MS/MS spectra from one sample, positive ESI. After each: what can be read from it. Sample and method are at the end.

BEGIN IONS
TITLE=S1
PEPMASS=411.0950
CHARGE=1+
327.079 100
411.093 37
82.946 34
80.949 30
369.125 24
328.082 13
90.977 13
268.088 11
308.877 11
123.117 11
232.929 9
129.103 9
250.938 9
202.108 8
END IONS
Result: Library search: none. Formula: undetermined. Retention time: 143 s.

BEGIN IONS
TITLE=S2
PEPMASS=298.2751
213.103 100
185.108 90
121.065 89 C8H9O+
191.107 83
95.086 61 C7H11+
109.102 50 C8H13+
81.071 49 C6H9+
97.102 47 C7H13+
83.086 44 C6H11+
155.143 42 C10H19O+
71.086 33 C5H11+
69.071 32 C5H9+
123.117 31
57.071 27 C4H9+
END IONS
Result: Composition C18H36NO2+; not identified further. (p = 0.97). Retention time: 153 s.

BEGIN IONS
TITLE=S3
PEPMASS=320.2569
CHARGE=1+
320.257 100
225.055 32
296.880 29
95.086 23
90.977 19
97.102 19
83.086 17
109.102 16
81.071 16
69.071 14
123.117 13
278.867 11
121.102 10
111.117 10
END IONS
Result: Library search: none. Formula: undetermined. Low-mass fragments fit 111.117 C8H15+, 109.102 C8H13+, 97.102 C7H13+, 95.086 C7H11+, 83.086 C6H11+, 81.071 C6H9+, 69.071 C5H9+. Retention time: 156 s.

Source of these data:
Sample origin: Mus musculus
MS platform: Q Exactive Plus
Dose: 0
Treatment: untreated control
Material: cells
Strain: Neuro-2a
Data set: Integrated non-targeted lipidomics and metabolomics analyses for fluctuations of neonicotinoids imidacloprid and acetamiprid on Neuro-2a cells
